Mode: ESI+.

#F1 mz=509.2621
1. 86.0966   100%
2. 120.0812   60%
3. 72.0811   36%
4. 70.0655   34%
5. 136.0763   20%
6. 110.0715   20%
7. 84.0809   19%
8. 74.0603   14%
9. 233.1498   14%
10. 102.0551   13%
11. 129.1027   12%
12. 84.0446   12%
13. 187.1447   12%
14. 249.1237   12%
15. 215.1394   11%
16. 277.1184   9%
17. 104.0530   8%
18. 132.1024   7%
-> Ion formula C24H37N4O8+; adduct and structure open. This scan alone may not settle the call. Confidence 0.92. Observed at 139 s.
Assigned peaks: 277.1184 C14H17N2O4+; 249.1237 C13H17N2O3+; 233.1498 C10H21N2O4+; 215.1394 C10H19N2O3+; 187.1447 C9H19N2O2+; 136.0763 C8H10NO+; 132.1024 C6H14NO2+; 129.1027 C6H13N2O+; 120.0812 C8H10N+; 110.0715 C5H8N3+; 102.0551 C4H8NO2+; 86.0966 C5H12N+; 84.0809 C5H10N+; 84.0446 C4H6NO+; 74.0603 C3H8NO+; 72.0811 C4H10N+; 70.0655 C4H8N+

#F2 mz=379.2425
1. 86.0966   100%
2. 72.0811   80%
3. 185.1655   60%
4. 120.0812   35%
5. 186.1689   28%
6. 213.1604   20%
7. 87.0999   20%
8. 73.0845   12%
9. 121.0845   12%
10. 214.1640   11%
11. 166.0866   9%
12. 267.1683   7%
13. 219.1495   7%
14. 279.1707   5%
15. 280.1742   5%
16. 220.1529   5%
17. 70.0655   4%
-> [M+H]+ of C20H31N3O4; a weak lead is Val-Ile-Phe, CCC(C)C(NC(=O)C(N)C(C)C)C(=O)NC(Cc1ccccc1)C(=O)O or something close to it. Likely class: Polypeptides. What was isolated is the M+1 isotope of that ion. Confidence 0.52. Observed at 155 s.

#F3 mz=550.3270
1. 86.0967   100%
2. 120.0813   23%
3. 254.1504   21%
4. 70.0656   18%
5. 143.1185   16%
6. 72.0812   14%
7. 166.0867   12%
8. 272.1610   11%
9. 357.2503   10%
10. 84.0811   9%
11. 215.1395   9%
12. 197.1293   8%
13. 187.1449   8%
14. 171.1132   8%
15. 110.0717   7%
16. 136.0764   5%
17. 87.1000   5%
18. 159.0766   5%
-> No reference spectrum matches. No confident formula. By mass alone: 171.1132 C8H15N2O2+, 159.0766 C6H11N2O3+, 143.1185 C7H15N2O+, 136.0764 C8H10NO+, 120.0813 C8H10N+, 110.0717 C5H8N3+, 86.0967 C5H12N+, 84.0811 C5H10N+, 72.0812 C4H10N+, 70.0656 C4H8N+. Possible markers: 120.0813 (phenylalanine immonium), 86.0967 (leucine or isoleucine immonium), 70.0656 (proline immonium). Observed at 170 s.

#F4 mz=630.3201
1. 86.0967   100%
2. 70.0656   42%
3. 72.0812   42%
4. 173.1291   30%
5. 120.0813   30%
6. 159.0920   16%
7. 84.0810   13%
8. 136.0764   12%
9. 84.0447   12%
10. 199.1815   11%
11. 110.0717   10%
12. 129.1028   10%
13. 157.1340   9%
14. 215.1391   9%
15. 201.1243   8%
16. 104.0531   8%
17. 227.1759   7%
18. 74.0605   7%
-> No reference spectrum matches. Formula candidates: C24H48N5O14+, score 0.37. By mass alone: 173.1291 C8H17N2O2+, 159.0920 C10H11N2+, 157.1340 C8H17N2O+, 136.0764 C8H10NO+, 129.1028 C6H13N2O+, 120.0813 C8H10N+, 110.0717 C5H8N3+, 86.0967 C5H12N+, 84.0810 C5H10N+, 84.0447 C4H6NO+, 74.0605 C3H8NO+, 72.0812 C4H10N+, 70.0656 C4H8N+. Possible markers: 159.0920 (tryptophan immonium), 120.0813 (phenylalanine immonium), 86.0967 (leucine or isoleucine immonium). Observed at 178 s.

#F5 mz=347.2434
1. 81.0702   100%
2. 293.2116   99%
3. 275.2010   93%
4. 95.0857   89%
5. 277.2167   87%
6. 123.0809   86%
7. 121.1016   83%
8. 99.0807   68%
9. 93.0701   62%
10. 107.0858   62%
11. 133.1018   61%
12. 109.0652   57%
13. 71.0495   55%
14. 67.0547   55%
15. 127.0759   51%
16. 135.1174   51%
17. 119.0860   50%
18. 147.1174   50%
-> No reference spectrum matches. No confident formula. Precursor loses 3 H2O to 293.2116. By mass alone: 147.1174 C11H15+, 135.1174 C10H15+, 133.1018 C10H13+, 127.0759 C7H11O2+, 123.0809 C8H11O+, 121.1016 C9H13+, 119.0860 C9H11+, 109.0652 C7H9O+, 107.0858 C8H11+, 99.0807 C6H11O+, 95.0857 C7H11+, 93.0701 C7H9+, 81.0702 C6H9+, 71.0495 C4H7O+, 67.0547 C5H7+. Observed at 180 s.

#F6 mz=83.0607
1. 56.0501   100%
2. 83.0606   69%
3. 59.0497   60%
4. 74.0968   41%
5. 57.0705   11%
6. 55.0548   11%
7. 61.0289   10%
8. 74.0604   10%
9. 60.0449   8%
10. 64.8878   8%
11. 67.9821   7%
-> [M+H]+ of C4H6N2; best candidate, uncertain: Fomepizole, Cc1cn[nH]c1. Observed at 182 s.

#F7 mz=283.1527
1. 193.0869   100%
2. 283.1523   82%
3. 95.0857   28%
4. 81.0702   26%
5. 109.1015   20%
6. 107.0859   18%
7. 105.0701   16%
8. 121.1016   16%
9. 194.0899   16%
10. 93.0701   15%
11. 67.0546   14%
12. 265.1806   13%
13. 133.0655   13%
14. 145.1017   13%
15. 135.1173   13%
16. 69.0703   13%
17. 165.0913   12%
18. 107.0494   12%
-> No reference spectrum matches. No confident formula. By mass alone: 145.1017 C11H13+, 135.1173 C10H15+, 121.1016 C9H13+, 109.1015 C8H13+, 107.0859 C8H11+, 107.0494 C7H7O+, 105.0701 C8H9+, 95.0857 C7H11+, 93.0701 C7H9+, 81.0702 C6H9+, 69.0703 C5H9+, 67.0546 C5H7+. Observed at 209 s.

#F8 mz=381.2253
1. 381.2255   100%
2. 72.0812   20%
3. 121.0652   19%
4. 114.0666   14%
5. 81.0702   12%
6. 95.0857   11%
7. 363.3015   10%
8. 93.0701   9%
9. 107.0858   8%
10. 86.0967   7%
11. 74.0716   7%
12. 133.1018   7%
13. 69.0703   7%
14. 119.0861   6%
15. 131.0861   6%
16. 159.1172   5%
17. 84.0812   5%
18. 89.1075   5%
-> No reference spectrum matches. Formula candidates: C17H29N6O4+, score 0.24. By mass alone: 159.1172 C12H15+, 133.1018 C10H13+, 131.0861 C10H11+, 121.0652 C8H9O+, 119.0861 C9H11+, 114.0666 C4H8N3O+, 107.0858 C8H11+, 95.0857 C7H11+, 93.0701 C7H9+, 89.1075 C4H13N2+, 86.0967 C5H12N+, 84.0812 C5H10N+, 81.0702 C6H9+, 74.0716 C2H8N3+, 72.0812 C4H10N+, 69.0703 C5H9+. Possible markers: 86.0967 (leucine or isoleucine immonium), 84.0812 (lysine or pipecolate immonium). Observed at 211 s.

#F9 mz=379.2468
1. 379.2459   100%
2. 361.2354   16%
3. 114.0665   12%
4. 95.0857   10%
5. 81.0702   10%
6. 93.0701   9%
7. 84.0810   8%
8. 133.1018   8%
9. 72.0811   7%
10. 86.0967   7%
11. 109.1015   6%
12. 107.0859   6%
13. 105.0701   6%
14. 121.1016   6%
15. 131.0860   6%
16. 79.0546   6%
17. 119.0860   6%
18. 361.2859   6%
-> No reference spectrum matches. Formula candidates: C18H31N6O3+, score 0.35. By mass alone: 133.1018 C10H13+, 131.0860 C10H11+, 121.1016 C9H13+, 119.0860 C9H11+, 114.0665 C4H8N3O+, 109.1015 C8H13+, 107.0859 C8H11+, 105.0701 C8H9+, 95.0857 C7H11+, 93.0701 C7H9+, 86.0967 C5H12N+, 84.0810 C5H10N+, 81.0702 C6H9+, 79.0546 C6H7+, 72.0811 C4H10N+. Possible markers: 86.0967 (leucine or isoleucine immonium), 84.0810 (lysine or pipecolate immonium). Observed at 215 s.

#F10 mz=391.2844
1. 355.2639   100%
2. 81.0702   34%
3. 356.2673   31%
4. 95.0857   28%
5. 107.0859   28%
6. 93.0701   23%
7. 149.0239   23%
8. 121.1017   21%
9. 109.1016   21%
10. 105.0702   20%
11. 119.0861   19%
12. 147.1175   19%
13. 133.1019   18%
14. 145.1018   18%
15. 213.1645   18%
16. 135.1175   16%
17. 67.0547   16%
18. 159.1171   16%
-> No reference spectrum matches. No confident formula. Precursor loses 2 H2O to 355.2639. By mass alone: 159.1171 C12H15+, 147.1175 C11H15+, 145.1018 C11H13+, 135.1175 C10H15+, 133.1019 C10H13+, 121.1017 C9H13+, 119.0861 C9H11+, 109.1016 C8H13+, 107.0859 C8H11+, 105.0702 C8H9+, 95.0857 C7H11+, 93.0701 C7H9+, 81.0702 C6H9+, 67.0547 C5H7+. Observed at 221 s.

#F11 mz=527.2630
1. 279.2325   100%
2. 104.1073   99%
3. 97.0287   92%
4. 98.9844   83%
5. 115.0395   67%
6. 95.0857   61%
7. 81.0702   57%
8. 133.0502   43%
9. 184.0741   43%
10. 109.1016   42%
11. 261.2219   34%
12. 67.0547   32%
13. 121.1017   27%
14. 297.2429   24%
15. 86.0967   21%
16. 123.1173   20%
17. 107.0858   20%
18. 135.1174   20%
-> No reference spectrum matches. No confident formula. By mass alone: 135.1174 C10H15+, 133.0502 C5H9O4+, 123.1173 C9H15+, 121.1017 C9H13+, 115.0395 C5H7O3+, 109.1016 C8H13+, 107.0858 C8H11+, 104.1073 C5H14NO+, 97.0287 C5H5O2+, 95.0857 C7H11+, 86.0967 C5H12N+, 81.0702 C6H9+, 67.0547 C5H7+. Possible markers: 104.1073 (choline). Observed at 235 s.

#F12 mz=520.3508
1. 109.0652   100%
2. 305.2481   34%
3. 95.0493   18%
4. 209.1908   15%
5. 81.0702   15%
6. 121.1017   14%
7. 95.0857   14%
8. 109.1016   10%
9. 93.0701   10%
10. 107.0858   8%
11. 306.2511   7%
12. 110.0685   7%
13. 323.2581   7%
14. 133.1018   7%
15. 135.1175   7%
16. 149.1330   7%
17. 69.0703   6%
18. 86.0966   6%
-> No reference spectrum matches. No confident formula. By mass alone: 149.1330 C11H17+, 135.1175 C10H15+, 133.1018 C10H13+, 121.1017 C9H13+, 109.1016 C8H13+, 109.0652 C7H9O+, 107.0858 C8H11+, 95.0857 C7H11+, 95.0493 C6H7O+, 93.0701 C7H9+, 86.0966 C5H12N+, 81.0702 C6H9+, 69.0703 C5H9+. Observed at 239 s.

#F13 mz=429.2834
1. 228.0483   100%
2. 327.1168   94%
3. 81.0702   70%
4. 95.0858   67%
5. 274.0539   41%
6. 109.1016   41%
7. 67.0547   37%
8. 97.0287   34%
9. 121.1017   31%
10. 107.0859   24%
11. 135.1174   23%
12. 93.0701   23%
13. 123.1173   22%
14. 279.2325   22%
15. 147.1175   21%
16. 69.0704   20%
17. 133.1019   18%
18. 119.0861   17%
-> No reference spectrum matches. No confident formula. By mass alone: 147.1175 C11H15+, 135.1174 C10H15+, 133.1019 C10H13+, 123.1173 C9H15+, 121.1017 C9H13+, 119.0861 C9H11+, 109.1016 C8H13+, 107.0859 C8H11+, 97.0287 C5H5O2+, 95.0858 C7H11+, 93.0701 C7H9+, 81.0702 C6H9+, 69.0704 C5H9+, 67.0547 C5H7+. Observed at 247 s.

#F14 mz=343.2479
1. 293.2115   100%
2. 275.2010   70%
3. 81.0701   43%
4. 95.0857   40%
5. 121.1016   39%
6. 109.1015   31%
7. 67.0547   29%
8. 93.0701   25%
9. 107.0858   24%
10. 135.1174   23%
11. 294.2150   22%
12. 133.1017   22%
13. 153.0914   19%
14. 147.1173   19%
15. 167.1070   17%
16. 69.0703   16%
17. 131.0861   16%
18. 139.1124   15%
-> Likely formula C19H34O5 ([M+H]+, ion C19H35O5+). Confidence 0.90. Observed at 255 s.
Assigned peaks: 293.2115 C18H29O3+; 275.2010 C18H27O2+; 167.1070 C10H15O2+; 153.0914 C9H13O2+; 147.1173 C11H15+; 139.1124 C9H15O+; 135.1174 C10H15+; 133.1017 C10H13+; 131.0861 C10H11+; 121.1016 C9H13+; 109.1015 C8H13+; 107.0858 C8H11+; 95.0857 C7H11+; 93.0701 C7H9+; 81.0701 C6H9+; 69.0703 C5H9+; 67.0547 C5H7+
Possible structures for C19H34O5 [M+H]+ (probability): 13-Hydroxy-9-methoxy-10-oxo-11-octadecenoic acid, CCCCCC(O)C=CC(=O)C(CCCCCCCC(=O)O)OC 9%; other 91%

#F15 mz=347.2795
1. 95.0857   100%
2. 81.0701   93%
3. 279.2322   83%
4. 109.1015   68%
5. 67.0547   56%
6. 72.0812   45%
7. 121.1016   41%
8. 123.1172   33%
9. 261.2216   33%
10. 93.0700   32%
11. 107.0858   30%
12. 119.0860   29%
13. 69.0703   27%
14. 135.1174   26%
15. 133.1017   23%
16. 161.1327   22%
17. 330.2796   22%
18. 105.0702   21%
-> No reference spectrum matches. No confident formula. By mass alone: 135.1174 C10H15+, 133.1017 C10H13+, 123.1172 C9H15+, 121.1016 C9H13+, 119.0860 C9H11+, 109.1015 C8H13+, 107.0858 C8H11+, 105.0702 C8H9+, 95.0857 C7H11+, 93.0700 C7H9+, 81.0701 C6H9+, 72.0812 C4H10N+, 69.0703 C5H9+, 67.0547 C5H7+. Observed at 258 s.

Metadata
Species: Mus musculus
Instrument: Q-Exactive
Material: feces
Title: assorted dataset
MassIVE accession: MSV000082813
